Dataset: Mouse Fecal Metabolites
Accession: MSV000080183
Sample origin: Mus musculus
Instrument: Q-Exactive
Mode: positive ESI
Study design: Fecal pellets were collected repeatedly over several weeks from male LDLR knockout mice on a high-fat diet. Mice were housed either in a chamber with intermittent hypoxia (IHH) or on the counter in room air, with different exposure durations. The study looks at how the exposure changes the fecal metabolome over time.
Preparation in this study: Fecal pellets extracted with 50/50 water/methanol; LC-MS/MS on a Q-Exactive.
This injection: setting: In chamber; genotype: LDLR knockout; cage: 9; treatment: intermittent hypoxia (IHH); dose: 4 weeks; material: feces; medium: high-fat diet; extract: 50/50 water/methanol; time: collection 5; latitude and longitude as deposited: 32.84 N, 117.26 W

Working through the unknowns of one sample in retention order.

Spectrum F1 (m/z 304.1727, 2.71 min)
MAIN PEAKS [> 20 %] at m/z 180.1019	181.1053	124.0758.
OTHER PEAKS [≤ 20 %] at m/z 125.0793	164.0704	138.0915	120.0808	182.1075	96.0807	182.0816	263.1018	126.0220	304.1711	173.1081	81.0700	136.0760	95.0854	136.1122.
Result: Tentative composition C17H23N2O3+. The selected precursor is its M+1 isotope peak.

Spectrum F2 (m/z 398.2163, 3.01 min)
MAIN PEAKS [> 20 %] at m/z 126.0220.
OTHER PEAKS [≤ 20 %] at m/z 95.0865 [C7H11+]	107.0856 [C8H11+]	167.1069 [C10H15O2+]	81.0700 [C6H9+]	317.1800	93.0707 [C7H9+]	121.1014	109.1014 [C8H13+]	133.1013 [C10H13+]	70.0654 [C4H8N+]	145.1014 [C11H13+]	86.0965 [C5H12N+]	109.0649 [C7H9O+]	147.1172 [C11H15+]	157.1012 [C12H13+]	69.0702 [C5H9+]	119.0856 [C9H11+]	159.1169 [C12H15+]	306.1723 [C17H24NO4+ (C3H8O3 lost)]	135.0822	131.0858 [C10H11+].
Result: Tentative composition C20H32NO7+.

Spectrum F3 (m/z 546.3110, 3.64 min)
MAIN PEAKS [> 20 %] at m/z 413.3049	431.3155	395.2947	145.1011 [C11H13+]	109.1011 [C8H13+]	86.0964 [C5H12N+]	95.0854 [C7H11+]	414.3082	81.0700 [C6H9+]	126.0220	159.1188	397.3107	107.0866 [C8H11+]	120.0807 [C8H10N+]	119.0856 [C9H11+]	396.2971	70.0654 [C4H8N+]	267.1783	121.1027	432.3178	147.1168 [C11H15+].
OTHER PEAKS [≤ 20 %] at m/z 149.0979.
Result: Tentative composition C24H44N5O9+. This spectrum alone may not be enough to confirm it.

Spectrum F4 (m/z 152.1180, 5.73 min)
MAIN PEAKS [> 20 %] at m/z 111.0792	112.0871 [C5H10N3+ (C3H4 lost)]	110.0713 [C5H8N3+ (C3H6 lost)]	111.0913 [C6H11N2+ (C2H3N lost)]	113.9636	136.0871 [C7H10N3+ (CH4 lost)].
OTHER PEAKS [≤ 20 %] at m/z 70.0654 [C4H8N+ (C4H6N2 lost)]	95.0603 [C5H7N2+ (C3H7N lost)]	85.0760 [C4H9N2+ (C4H5N lost)]	131.9743	72.9373	89.0019	114.1027 [C5H12N3+ (C3H2 lost)]	124.0869 [C6H10N3+ (C2H4 lost)]	71.0606 [C3H7N2+ (C5H7N lost)]	109.0761 [C6H9N2+ (C2H5N lost)]	72.0810 [C4H10N+ (C4H4N2 lost)]	98.0071	97.0760 [C5H9N2+ (C3H5N lost)]	68.0498 [C4H6N+ (C4H8N2 lost)]	88.0041	83.0604 [C4H7N2+ (C4H7N lost)].
Result: Tentative composition C8H14N3+.
